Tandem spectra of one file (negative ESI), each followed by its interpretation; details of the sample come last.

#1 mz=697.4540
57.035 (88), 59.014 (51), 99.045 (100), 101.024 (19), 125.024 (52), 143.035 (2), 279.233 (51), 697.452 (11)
Best ion formula, uncertain: C38H65O11-. Confidence 0.84. CE 27.5.
Peak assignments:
- m/z 697.452 precursor
- m/z 279.233 C18H31O2-
- m/z 125.024 C6H5O3-
- m/z 101.024 C4H5O3-
- m/z 99.045 C5H7O2-
- m/z 59.014 C2H3O2-
- m/z 57.035 C3H5O-

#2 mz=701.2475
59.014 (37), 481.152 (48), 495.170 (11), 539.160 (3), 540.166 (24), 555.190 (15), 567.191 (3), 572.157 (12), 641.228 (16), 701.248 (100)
Losses from the precursor: C2H4O2 to 641.228, C6H10O4 to 555.190. Formula candidates: C33H38FN4O12- (97% of fragment height). The first would be C33H39FN4O12 as [M-H]-. If C33H38FN4O12-: main product ions: 641.228 C31H34FN4O10-, 539.160 C26H24FN4O8-, 495.170 C25H24FN4O6-, 59.014 C2H3O2-. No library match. CE 27.5.

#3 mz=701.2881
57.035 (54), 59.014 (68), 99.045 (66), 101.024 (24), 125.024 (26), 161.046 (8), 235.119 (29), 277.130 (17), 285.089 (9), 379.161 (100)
Small ions: 161.046 C6H9O5-, 125.024 C6H5O3-, 101.024 C4H5O3-, 99.045 C5H7O2-, 59.014 C2H3O2-, 57.035 C3H5O-. Formula: undetermined. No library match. CE 27.5.

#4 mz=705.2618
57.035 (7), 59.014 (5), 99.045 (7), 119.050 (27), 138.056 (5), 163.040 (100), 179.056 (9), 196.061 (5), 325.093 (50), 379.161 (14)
Small ions: 138.056 C7H8NO2-, 99.045 C5H7O2-, 57.035 C3H5O-. Formula candidates: C32H41N4O14- (100% of fragment height). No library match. CE 27.5.

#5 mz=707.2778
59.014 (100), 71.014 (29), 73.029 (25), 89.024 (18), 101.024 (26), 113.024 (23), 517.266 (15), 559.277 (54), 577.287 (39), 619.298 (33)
Best ion formula, uncertain: C31H47O18-. Confidence 0.81. CE 27.5.
Peak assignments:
- m/z 619.298 C29H47O14- loss of C2O4
- m/z 577.287 C27H45O13- loss of C4H2O5
- m/z 559.277 C27H43O12- loss of C4H4O6
- m/z 517.266 C25H41O11- loss of C6H6O7
- m/z 113.024 C5H5O3-
- m/z 101.024 C4H5O3-
- m/z 89.024 C3H5O3-
- m/z 73.029 C3H5O2-
- m/z 71.014 C3H3O2-
- m/z 59.014 C2H3O2-

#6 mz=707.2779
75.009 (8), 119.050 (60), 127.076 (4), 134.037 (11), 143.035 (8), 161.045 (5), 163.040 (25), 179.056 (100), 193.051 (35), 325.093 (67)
Formula candidates: C31H47O18- (94% of fragment height). If C31H47O18-: assigned ions: 325.093 C15H17O8-, 193.051 C10H9O4-, 179.056 C6H11O6-, 163.040 C9H7O3-, 161.045 C6H9O5-, 143.035 C6H7O4-, 127.076 C7H11O2-, 119.050 C8H7O-, 75.009 C2H3O3-. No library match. CE 27.5.

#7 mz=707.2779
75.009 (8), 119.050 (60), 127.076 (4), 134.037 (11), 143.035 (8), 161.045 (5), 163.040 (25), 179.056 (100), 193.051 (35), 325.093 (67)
Formula candidates: C31H47O18- (94% of fragment height). If C31H47O18-: peaks explained: 325.093 C15H17O8-, 193.051 C10H9O4-, 179.056 C6H11O6-, 163.040 C9H7O3-, 161.045 C6H9O5-, 143.035 C6H7O4-, 127.076 C7H11O2-, 119.050 C8H7O-, 75.009 C2H3O3-. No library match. CE 27.5.

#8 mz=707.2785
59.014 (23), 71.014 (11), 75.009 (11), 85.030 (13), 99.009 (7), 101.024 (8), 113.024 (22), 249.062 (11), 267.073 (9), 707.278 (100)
Best ion formula, uncertain: C31H47O18-. Confidence 0.71. CE 27.5.
Peak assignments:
- m/z 707.278 precursor
- m/z 267.073 C9H15O9-
- m/z 249.062 C9H13O8-
- m/z 113.024 C5H5O3-
- m/z 101.024 C4H5O3-
- m/z 99.009 C4H3O3-
- m/z 85.030 C4H5O2-
- m/z 75.009 C2H3O3-
- m/z 71.014 C3H3O2-
- m/z 59.014 C2H3O2-

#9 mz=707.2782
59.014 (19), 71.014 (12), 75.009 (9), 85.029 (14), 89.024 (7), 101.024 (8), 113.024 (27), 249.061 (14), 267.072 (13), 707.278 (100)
Best ion formula, uncertain: C31H47O18-. Confidence 0.71. CE 27.5.
Peak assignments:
- m/z 707.278 precursor
- m/z 267.072 C9H15O9-
- m/z 249.061 C9H13O8-
- m/z 113.024 C5H5O3-
- m/z 101.024 C4H5O3-
- m/z 89.024 C3H5O3-
- m/z 85.029 C4H5O2-
- m/z 75.009 C2H3O3-
- m/z 71.014 C3H3O2-
- m/z 59.014 C2H3O2-

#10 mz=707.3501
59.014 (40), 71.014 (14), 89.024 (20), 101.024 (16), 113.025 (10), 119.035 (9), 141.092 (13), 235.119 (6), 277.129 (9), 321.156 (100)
Formula candidates: C33H55O16- (100% of fragment height). If C33H55O16-: fragments: 321.156 C14H25O8-, 277.129 C12H21O7-, 235.119 C10H19O6-, 141.092 C8H13O2-, 119.035 C4H7O4-, 113.025 C5H5O3-, 101.024 C4H5O3-, 89.024 C3H5O3-, 71.014 C3H3O2-, 59.014 C2H3O2-. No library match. CE 27.5.

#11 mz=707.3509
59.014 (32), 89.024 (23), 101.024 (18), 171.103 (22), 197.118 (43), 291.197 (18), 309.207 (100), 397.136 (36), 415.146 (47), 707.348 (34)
Best ion formula, uncertain: C33H55O16-. Confidence 0.68. CE 27.5.
Peak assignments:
- m/z 707.348 precursor
- m/z 415.146 C15H27O13-
- m/z 397.136 C15H25O12-
- m/z 309.207 C18H29O4-
- m/z 291.197 C18H27O3-
- m/z 197.118 C11H17O3-
- m/z 171.103 C9H15O3-
- m/z 101.024 C4H5O3-
- m/z 89.024 C3H5O3-
- m/z 59.014 C2H3O2-

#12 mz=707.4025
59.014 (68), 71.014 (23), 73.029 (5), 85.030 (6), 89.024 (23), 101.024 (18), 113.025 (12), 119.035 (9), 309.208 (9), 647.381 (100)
Best ion formula, uncertain: C38H59O12-. Confidence 0.69. CE 27.5.
Peak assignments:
- m/z 647.381 C36H55O10- loss of C2H4O2
- m/z 309.208 C18H29O4-
- m/z 119.035 C4H7O4-
- m/z 113.025 C5H5O3-
- m/z 101.024 C4H5O3-
- m/z 89.024 C3H5O3-
- m/z 85.030 C4H5O2-
- m/z 73.029 C3H5O2-
- m/z 71.014 C3H3O2-
- m/z 59.014 C2H3O2-

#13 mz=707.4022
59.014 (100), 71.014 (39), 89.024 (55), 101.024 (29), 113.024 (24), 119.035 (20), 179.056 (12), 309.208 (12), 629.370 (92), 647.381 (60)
Best ion formula, uncertain: C38H59O12-. Confidence 0.69. CE 27.5.
Peak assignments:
- m/z 647.381 C36H55O10- loss of C2H4O2
- m/z 629.370 C36H53O9- loss of C2H6O3
- m/z 309.208 C18H29O4-
- m/z 179.056 C6H11O6-
- m/z 119.035 C4H7O4-
- m/z 113.024 C5H5O3-
- m/z 101.024 C4H5O3-
- m/z 89.024 C3H5O3-
- m/z 71.014 C3H3O2-
- m/z 59.014 C2H3O2-

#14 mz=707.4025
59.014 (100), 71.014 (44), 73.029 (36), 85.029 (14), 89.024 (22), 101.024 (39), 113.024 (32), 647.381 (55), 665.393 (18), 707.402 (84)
Best ion formula, uncertain: C38H59O12-. Confidence 0.69. CE 27.5.
Peak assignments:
- m/z 707.402 precursor
- m/z 665.393 C36H57O11- loss of C2H2O
- m/z 647.381 C36H55O10- loss of C2H4O2
- m/z 113.024 C5H5O3-
- m/z 101.024 C4H5O3-
- m/z 89.024 C3H5O3-
- m/z 85.029 C4H5O2-
- m/z 73.029 C3H5O2-
- m/z 71.014 C3H3O2-
- m/z 59.014 C2H3O2-

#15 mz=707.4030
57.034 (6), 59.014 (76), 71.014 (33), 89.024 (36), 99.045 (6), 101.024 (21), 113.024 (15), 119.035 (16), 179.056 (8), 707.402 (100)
Best ion formula, uncertain: C38H59O12-. Confidence 0.69. CE 27.5.
Candidates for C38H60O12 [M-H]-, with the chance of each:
- enfumafungin, CC(=O)OC1CC23C4=CCC5(C)C(C(=O)O)C(C)(C(C)C(C)C)CCC5(C)C4CCC2C(C)(COC3O)C1OC1OC(CO)C(O)C(O)C1O, p=0.44
- other, p=0.56
Peak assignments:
- m/z 707.402 precursor
- m/z 179.056 C6H11O6-
- m/z 119.035 C4H7O4-
- m/z 113.024 C5H5O3-
- m/z 101.024 C4H5O3-
- m/z 99.045 C5H7O2-
- m/z 89.024 C3H5O3-
- m/z 71.014 C3H3O2-
- m/z 59.014 C2H3O2-
- m/z 57.034 C3H5O-

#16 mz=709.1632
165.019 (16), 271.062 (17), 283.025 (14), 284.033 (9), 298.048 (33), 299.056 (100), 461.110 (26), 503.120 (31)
Likely formula C31H34O19 ([M-H]-, ion C31H33O19-). Class: Flavonoids. Confidence 0.87. CE 27.5.
Candidates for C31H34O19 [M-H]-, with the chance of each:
- COc1cc(O)c2c(=O)c(OC3OC(COC(=O)CC(=O)O)C(O)C(O)C3O)c(-c3ccc(OC4OC(CO)C(O)C(O)C4O)cc3)oc2c1, p=0.46
- COc1cc(O)c2c(=O)c(OC3OC(CO)C(O)C(O)C3O)c(-c3ccc(OC4OC(COC(=O)CC(=O)O)C(O)C(O)C4O)cc3)oc2c1 (in silico), p=0.03
- other, p=0.51
Peak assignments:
- m/z 503.120 C24H23O12-
- m/z 461.110 C22H21O11-
- m/z 299.056 C16H11O6-
- m/z 298.048 C16H10O6-•
- m/z 271.062 C15H11O5-
- m/z 165.019 C8H5O4-

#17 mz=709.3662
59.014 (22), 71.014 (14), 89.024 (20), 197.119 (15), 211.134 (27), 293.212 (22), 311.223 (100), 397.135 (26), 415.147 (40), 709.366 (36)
Best ion formula, uncertain: C33H57O16-. Confidence 0.56. CE 27.5.
Peak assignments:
- m/z 709.366 precursor
- m/z 415.147 C15H27O13-
- m/z 397.135 C15H25O12-
- m/z 311.223 C18H31O4-
- m/z 293.212 C18H29O3-
- m/z 211.134 C12H19O3-
- m/z 197.119 C11H17O3-
- m/z 89.024 C3H5O3-
- m/z 71.014 C3H3O2-
- m/z 59.014 C2H3O2-

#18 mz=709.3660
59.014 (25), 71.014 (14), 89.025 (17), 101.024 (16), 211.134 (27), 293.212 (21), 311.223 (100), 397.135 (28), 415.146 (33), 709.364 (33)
Best ion formula, uncertain: C33H57O16-. Confidence 0.56. CE 27.5.
Peak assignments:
- m/z 709.364 precursor
- m/z 415.146 C15H27O13-
- m/z 397.135 C15H25O12-
- m/z 311.223 C18H31O4-
- m/z 293.212 C18H29O3-
- m/z 211.134 C12H19O3-
- m/z 101.024 C4H5O3-
- m/z 89.025 C3H5O3-
- m/z 71.014 C3H3O2-
- m/z 59.014 C2H3O2-

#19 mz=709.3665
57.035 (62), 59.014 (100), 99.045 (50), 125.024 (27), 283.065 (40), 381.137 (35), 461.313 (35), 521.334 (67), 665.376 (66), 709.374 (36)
Losses from the precursor: CO2 to 665.376. Small ions: 125.024 C6H5O3-, 99.045 C5H7O2-, 59.014 C2H3O2-, 57.035 C3H5O-. Formula: undetermined. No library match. CE 27.5.

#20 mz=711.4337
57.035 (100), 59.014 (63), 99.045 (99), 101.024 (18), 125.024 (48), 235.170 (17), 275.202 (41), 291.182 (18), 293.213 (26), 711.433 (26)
Likely formula C38H64O12 ([M-H]-, ion C38H63O12-). Confidence 0.71. CE 27.5.
Peak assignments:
- m/z 711.433 precursor
- m/z 293.213 C18H29O3-
- m/z 291.182 C14H27O6-
- m/z 275.202 C18H27O2-
- m/z 235.170 C15H23O2-
- m/z 125.024 C6H5O3-
- m/z 101.024 C4H5O3-
- m/z 99.045 C5H7O2-
- m/z 59.014 C2H3O2-
- m/z 57.035 C3H5O-

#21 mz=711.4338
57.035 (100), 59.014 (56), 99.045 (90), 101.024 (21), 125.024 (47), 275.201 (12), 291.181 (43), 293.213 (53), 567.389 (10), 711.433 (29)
Likely formula C38H64O12 ([M-H]-, ion C38H63O12-). Confidence 0.71. CE 27.5.
Peak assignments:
- m/z 711.433 precursor
- m/z 567.389 C32H55O8- loss of C6H8O4
- m/z 293.213 C18H29O3-
- m/z 291.181 C14H27O6-
- m/z 125.024 C6H5O3-
- m/z 101.024 C4H5O3-
- m/z 99.045 C5H7O2-
- m/z 59.014 C2H3O2-
- m/z 57.035 C3H5O-

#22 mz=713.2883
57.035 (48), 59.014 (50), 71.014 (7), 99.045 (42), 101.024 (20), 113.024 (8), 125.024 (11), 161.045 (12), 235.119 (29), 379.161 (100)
Formula candidates: C30H49O19- (96% of fragment height); C31H45N4O15- (100% of fragment height). If C30H49O19-: assigned ions: 379.161 C16H27O10-, 235.119 C10H19O6-, 161.045 C6H9O5-, 125.024 C6H5O3-, 113.024 C5H5O3-, 101.024 C4H5O3-, 99.045 C5H7O2-, 71.014 C3H3O2-, 59.014 C2H3O2-, 57.035 C3H5O-. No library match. CE 27.5.

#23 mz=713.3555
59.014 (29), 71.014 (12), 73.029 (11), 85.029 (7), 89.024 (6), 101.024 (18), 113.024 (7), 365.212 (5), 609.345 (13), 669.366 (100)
Losses from the precursor: CO2 to 669.366. Small ions: 113.024 C5H5O3-, 101.024 C4H5O3-, 89.024 C3H5O3-, 85.029 C4H5O2-, 73.029 C3H5O2-, 71.014 C3H3O2-, 59.014 C2H3O2-. Formula candidates: C39H53O12- (92% of fragment height). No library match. CE 27.5.

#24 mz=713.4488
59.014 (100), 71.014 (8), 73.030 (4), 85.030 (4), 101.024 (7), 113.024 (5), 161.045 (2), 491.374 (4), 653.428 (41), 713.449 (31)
Losses from the precursor: C2H4O2 to 653.428. Formula candidates: C38H65O12- (97% of fragment height). If C38H65O12-: peaks explained: 653.428 C36H61O10-, 491.374 C30H51O5-, 113.024 C5H5O3-, 101.024 C4H5O3-, 85.030 C4H5O2-, 73.030 C3H5O2-, 71.014 C3H3O2-, 59.014 C2H3O2-. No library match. CE 27.5.

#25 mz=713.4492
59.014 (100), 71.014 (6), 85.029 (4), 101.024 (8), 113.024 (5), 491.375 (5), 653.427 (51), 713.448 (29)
Formula candidates: C38H65O12- (88% of fragment height); C39H61N4O8- (91% of fragment height). If C38H65O12-: main product ions: 653.427 C36H61O10-, 491.375 C30H51O5-, 113.024 C5H5O3-, 101.024 C4H5O3-, 85.029 C4H5O2-, 71.014 C3H3O2-, 59.014 C2H3O2-. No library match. CE 27.5.

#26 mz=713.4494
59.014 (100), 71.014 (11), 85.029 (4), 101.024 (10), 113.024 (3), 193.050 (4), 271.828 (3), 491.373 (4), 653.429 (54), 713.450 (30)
Losses from the precursor: C2H4O2 to 653.429. Small ions: 101.024 C4H5O3-, 71.014 C3H3O2-, 59.014 C2H3O2-. Formula candidates: C39H61N4O8- (86% of fragment height). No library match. CE 27.5.

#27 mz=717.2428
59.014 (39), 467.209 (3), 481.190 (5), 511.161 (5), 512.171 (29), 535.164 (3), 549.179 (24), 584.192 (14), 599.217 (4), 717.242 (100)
Best ion formula, uncertain: C39H36F3N2O8-. Confidence 0.80. CE 27.5.
Candidates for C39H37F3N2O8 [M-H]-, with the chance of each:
- CCOC(=O)C(C(=O)OCC)(c1ccccc1)C(OC(C)=O)c1ccc(NC(=O)c2ccccc2-c2ccc(C(F)(F)F)cc2)c(C(=O)N(C)C)c1, p=0.14
- CC(=O)OCC(COC(C)=O)(COC(=O)Cc1ccc(NC(=O)c2ccccc2-c2ccc(C(F)(F)F)cc2)c(C(=O)N(C)C)c1)c1ccccc1, p=0.05
- other, p=0.81
Peak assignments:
- m/z 717.242 precursor
- m/z 481.190 C31H24F3N2-
- m/z 59.014 C2H3O2-

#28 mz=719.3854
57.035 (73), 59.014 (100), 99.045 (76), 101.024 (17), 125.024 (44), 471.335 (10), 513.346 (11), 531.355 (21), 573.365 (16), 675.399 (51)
Best ion formula, uncertain: C35H59O15-. Confidence 0.58. CE 27.5.
Peak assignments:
- m/z 675.399 C34H59O13- loss of CO2
- m/z 573.365 C30H53O10- loss of C5H6O5
- m/z 531.355 C28H51O9- loss of C7H8O6
- m/z 513.346 C28H49O8-
- m/z 471.335 C26H47O7-
- m/z 125.024 C6H5O3-
- m/z 101.024 C4H5O3-
- m/z 99.045 C5H7O2-
- m/z 59.014 C2H3O2-
- m/z 57.035 C3H5O-

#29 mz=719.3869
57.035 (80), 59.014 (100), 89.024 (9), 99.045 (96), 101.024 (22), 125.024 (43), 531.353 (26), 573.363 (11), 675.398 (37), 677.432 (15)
Best ion formula, uncertain: C35H59O15-. Confidence 0.58. CE 27.5.
Peak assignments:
- m/z 675.398 C34H59O13- loss of CO2
- m/z 573.363 C30H53O10- loss of C5H6O5
- m/z 531.353 C28H51O9- loss of C7H8O6
- m/z 125.024 C6H5O3-
- m/z 101.024 C4H5O3-
- m/z 99.045 C5H7O2-
- m/z 89.024 C3H5O3-
- m/z 59.014 C2H3O2-
- m/z 57.035 C3H5O-

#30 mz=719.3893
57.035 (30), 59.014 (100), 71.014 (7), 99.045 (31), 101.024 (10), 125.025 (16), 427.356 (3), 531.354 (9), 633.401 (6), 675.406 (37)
Best ion formula, uncertain: C35H59O15-. Confidence 0.58. CE 27.5.
Peak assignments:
- m/z 531.354 C28H51O9- loss of C7H8O6
- m/z 125.025 C6H5O3-
- m/z 101.024 C4H5O3-
- m/z 99.045 C5H7O2-
- m/z 71.014 C3H3O2-
- m/z 59.014 C2H3O2-
- m/z 57.035 C3H5O-

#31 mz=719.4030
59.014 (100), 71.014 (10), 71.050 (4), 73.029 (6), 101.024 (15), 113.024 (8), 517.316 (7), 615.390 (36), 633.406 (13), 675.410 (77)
Likely formula C39H60O12 ([M-H]-, ion C39H59O12-). Confidence 0.83. CE 27.5.
Peak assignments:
- m/z 675.410 C38H59O10- loss of CO2
- m/z 615.390 C36H55O8- loss of C3H4O4
- m/z 517.316 C30H45O7-
- m/z 113.024 C5H5O3-
- m/z 101.024 C4H5O3-
- m/z 73.029 C3H5O2-
- m/z 71.014 C3H3O2-
- m/z 59.014 C2H3O2-

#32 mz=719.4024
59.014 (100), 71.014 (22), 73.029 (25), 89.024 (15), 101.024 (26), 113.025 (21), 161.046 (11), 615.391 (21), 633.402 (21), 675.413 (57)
Likely formula C39H60O12 ([M-H]-, ion C39H59O12-). Confidence 0.83. CE 27.5.
Peak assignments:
- m/z 675.413 C38H59O10- loss of CO2
- m/z 633.402 C36H57O9- loss of C3H2O3
- m/z 615.391 C36H55O8- loss of C3H4O4
- m/z 161.046 C6H9O5-
- m/z 113.025 C5H5O3-
- m/z 101.024 C4H5O3-
- m/z 89.024 C3H5O3-
- m/z 73.029 C3H5O2-
- m/z 71.014 C3H3O2-
- m/z 59.014 C2H3O2-

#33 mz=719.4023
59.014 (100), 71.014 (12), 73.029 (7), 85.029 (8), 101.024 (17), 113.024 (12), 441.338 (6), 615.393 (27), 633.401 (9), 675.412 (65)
Likely formula C39H60O12 ([M-H]-, ion C39H59O12-). Confidence 0.83. CE 27.5.
Peak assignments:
- m/z 675.412 C38H59O10- loss of CO2
- m/z 633.401 C36H57O9- loss of C3H2O3
- m/z 615.393 C36H55O8- loss of C3H4O4
- m/z 441.338 C29H45O3-
- m/z 113.024 C5H5O3-
- m/z 101.024 C4H5O3-
- m/z 85.029 C4H5O2-
- m/z 73.029 C3H5O2-
- m/z 71.014 C3H3O2-
- m/z 59.014 C2H3O2-

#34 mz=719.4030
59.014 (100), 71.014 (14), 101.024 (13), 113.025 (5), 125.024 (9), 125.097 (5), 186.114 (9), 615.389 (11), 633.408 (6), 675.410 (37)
Likely formula C39H60O12 ([M-H]-, ion C39H59O12-). Confidence 0.82. CE 27.5.
Peak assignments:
- m/z 615.389 C36H55O8- loss of C3H4O4
- m/z 125.097 C8H13O-
- m/z 125.024 C6H5O3-
- m/z 113.025 C5H5O3-
- m/z 101.024 C4H5O3-
- m/z 71.014 C3H3O2-
- m/z 59.014 C2H3O2-

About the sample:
Organism listed for the study: Astragalus membranaceus
Acquired on: Q Exactive
Dataset: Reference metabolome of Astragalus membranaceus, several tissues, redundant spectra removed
